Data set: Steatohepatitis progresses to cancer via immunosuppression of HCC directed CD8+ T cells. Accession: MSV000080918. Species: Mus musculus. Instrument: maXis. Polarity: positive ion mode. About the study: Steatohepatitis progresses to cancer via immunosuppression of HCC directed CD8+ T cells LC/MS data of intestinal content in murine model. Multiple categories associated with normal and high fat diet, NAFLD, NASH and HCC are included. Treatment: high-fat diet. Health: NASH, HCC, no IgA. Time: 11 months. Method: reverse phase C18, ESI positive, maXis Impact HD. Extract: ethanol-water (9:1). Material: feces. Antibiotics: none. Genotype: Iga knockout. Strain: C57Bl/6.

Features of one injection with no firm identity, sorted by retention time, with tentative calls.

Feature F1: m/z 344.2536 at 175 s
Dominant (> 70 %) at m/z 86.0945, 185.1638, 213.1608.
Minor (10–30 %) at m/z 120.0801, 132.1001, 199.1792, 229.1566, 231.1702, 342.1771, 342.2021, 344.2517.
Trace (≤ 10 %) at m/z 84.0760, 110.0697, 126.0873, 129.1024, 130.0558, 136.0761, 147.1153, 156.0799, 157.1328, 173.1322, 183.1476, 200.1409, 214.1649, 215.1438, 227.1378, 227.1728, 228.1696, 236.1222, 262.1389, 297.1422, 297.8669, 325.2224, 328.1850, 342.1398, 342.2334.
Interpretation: The ion is C17H34N3O4+. A better scan would help confirm this.

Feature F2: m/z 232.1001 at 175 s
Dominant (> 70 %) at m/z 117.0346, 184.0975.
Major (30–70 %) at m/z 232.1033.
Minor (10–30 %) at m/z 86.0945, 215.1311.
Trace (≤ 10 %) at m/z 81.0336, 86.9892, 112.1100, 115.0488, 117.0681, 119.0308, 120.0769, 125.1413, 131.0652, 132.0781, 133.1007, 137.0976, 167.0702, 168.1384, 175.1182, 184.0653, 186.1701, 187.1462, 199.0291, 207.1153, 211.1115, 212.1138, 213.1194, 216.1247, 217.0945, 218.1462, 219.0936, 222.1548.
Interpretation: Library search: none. Formula: undetermined. Small ions: 81.0336 C5H5O+.

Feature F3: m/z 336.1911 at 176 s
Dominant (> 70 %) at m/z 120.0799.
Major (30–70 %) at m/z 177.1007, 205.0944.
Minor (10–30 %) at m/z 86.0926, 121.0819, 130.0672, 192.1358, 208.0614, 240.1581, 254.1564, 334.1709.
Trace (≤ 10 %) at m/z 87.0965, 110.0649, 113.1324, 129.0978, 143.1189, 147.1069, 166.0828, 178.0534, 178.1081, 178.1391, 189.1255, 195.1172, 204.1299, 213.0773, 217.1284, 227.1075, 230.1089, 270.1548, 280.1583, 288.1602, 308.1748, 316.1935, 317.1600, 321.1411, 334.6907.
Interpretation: Ion C17H26N3O4+, likely [M+H]+ of C17H25N3O4; structure open.

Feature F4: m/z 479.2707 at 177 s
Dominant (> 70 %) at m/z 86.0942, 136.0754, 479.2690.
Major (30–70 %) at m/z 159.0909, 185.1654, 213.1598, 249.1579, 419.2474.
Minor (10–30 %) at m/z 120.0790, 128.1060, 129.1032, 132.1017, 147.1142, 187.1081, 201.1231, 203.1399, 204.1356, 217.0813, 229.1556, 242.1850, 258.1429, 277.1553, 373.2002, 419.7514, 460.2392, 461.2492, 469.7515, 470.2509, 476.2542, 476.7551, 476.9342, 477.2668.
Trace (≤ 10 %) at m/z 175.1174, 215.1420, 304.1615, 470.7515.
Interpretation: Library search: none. Formula: undetermined. Losses from the precursor: C2H4O2 to 419.2474. Small ions: 159.0909 C10H11N2+, 136.0754 C8H10NO+, 132.1017 C6H14NO2+.

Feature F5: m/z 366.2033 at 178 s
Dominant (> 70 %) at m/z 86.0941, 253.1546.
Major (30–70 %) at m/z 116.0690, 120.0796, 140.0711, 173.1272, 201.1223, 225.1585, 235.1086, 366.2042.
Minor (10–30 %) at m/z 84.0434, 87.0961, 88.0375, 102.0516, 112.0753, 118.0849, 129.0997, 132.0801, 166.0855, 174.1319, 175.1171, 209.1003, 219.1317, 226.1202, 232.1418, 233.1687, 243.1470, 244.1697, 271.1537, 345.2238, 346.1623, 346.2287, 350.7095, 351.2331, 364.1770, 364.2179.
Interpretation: Ion C18H28N3O5+, likely [M+H]+ of C18H27N3O5; structure open. A better scan would help confirm this.
Structure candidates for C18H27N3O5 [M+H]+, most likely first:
  Ser-Leu-Phe, CC(C)CC(NC(=O)C(N)CO)C(=O)NC(Cc1ccccc1)C(=O)O 16%
  Leu-Ser-Phe, CC(C)CC(N)C(=O)NC(CO)C(=O)NC(Cc1ccccc1)C(=O)O 15%
  Ser-Ile-Phe, CCC(C)C(NC(=O)C(N)CO)C(=O)NC(Cc1ccccc1)C(=O)O 4%
  CC(C)CC(NC(=O)C(O)CN)C(=O)NC(Cc1ccccc1)C(=O)O 4%
  Ser-Phe-Leu, CC(C)CC(NC(=O)C(Cc1ccccc1)NC(=O)C(N)CO)C(=O)O 3%
  something else 58%
Peak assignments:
  84.0434 C4H6NO+
  112.0753 C6H10NO+
  116.0690 C5H10NO2+
  118.0849 C5H12NO2+
  120.0796 C8H10N+
  132.0801 C9H10N+
  166.0855 C9H12NO2+
  173.1272 C8H17N2O2+
  201.1223 C9H17N2O3+
  219.1317 C9H19N2O4+
  225.1585 C12H21N2O2+
  226.1202 C15H16NO+
  235.1086 C15H13N3+•
  243.1470 C15H19N2O+
  253.1546 C16H19N3+•
  271.1537 C14H23O5+ loss of C4H5N3
  366.2042 precursor

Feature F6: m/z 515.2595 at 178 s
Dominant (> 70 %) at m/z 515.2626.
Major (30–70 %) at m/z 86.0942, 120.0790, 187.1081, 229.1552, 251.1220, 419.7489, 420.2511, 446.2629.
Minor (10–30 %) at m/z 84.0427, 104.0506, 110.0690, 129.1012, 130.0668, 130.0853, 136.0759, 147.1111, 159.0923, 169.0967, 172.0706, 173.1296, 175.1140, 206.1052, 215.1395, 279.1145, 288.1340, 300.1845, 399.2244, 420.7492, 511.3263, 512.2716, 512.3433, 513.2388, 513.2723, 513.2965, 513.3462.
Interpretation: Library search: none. Formula: undetermined. Small ions: 172.0706 C6H10N3O3+, 147.1111 C6H15N2O2+.

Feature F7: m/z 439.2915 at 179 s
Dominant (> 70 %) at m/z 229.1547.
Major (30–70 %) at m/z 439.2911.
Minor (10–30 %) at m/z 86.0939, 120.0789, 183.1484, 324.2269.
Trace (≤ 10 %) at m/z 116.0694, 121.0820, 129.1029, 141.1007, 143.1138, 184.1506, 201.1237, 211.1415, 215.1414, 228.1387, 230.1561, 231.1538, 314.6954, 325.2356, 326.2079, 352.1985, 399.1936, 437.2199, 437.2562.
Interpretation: The ion is C22H39N4O5+. A better scan would help confirm this.

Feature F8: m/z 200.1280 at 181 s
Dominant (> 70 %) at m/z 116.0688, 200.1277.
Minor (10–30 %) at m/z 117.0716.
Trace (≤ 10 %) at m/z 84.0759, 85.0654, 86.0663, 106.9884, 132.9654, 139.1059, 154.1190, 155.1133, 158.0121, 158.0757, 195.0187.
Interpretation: The ion is C10H18NO3+. A better scan would help confirm this.
